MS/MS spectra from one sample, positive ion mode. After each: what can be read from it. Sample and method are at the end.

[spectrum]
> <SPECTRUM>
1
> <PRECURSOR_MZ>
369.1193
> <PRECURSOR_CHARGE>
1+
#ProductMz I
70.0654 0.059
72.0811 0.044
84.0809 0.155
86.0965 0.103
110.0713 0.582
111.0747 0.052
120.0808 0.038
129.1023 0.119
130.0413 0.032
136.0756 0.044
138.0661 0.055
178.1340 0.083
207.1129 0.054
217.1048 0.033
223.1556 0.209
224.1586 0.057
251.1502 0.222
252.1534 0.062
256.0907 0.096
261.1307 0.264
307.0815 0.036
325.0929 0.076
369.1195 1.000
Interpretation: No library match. No formula scored well. Low-mass fragments fit 138.0661 C6H8N3O+, 136.0756 C8H10NO+, 129.1023 C6H13N2O+, 120.0808 C8H10N+, 110.0713 C5H8N3+, 86.0965 C5H12N+, 84.0809 C5H10N+, 72.0811 C4H10N+, 70.0654 C4H8N+. tR 0.7 min.

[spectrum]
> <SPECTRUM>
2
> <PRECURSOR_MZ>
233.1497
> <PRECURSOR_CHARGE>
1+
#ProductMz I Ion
56.0500 0.076 C3H6N+
74.0603 1.000 C3H8NO+
84.0809 0.049 C5H10N+
86.0965 0.767 C5H12N+
87.0998 0.396
120.0809 0.082 C8H10N+
129.1023 0.070 C6H13N2O+
132.1020 0.279 C6H14NO2+
187.1442 0.170 C9H19N2O2+ loss of CH2O2
215.1391 0.052 C10H19N2O3+ loss of H2O
233.1499 0.133 C10H21N2O4+ (precursor)
Interpretation: C10H21N2O4+; most likely C10H20N2O4 as [M+H]+. No structure assigned. Class: Carboxylic acids and derivatives. tR 0.7 min.
Ranked candidates for C10H20N2O4 [M+H]+: Threonylleucine, CC(C)CC(NC(=O)C(N)C(C)O)C(=O)O: 0.30 | Thr-Ile, CCC(C)C(NC(=O)C(N)C(C)O)C(=O)O: 0.10 | something else: 0.60

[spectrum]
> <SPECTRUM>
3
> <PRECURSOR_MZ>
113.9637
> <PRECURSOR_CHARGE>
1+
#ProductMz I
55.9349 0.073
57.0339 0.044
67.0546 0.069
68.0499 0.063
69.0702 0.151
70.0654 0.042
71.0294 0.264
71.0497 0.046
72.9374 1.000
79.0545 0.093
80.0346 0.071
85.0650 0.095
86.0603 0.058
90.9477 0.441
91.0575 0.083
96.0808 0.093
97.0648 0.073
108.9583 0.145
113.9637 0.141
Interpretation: Reads as iron adduct ion (FeC2H4NO+). tR 0.7 min.

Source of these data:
Organism or sample type: Homo sapiens
MS platform: Q Exactive
Sample: method: C18 RP UHPLC positive, Q Exactive; material: stool; treatment: stored in buffer
Dataset: Neurogerm Core buffer-stored samples.
Accession: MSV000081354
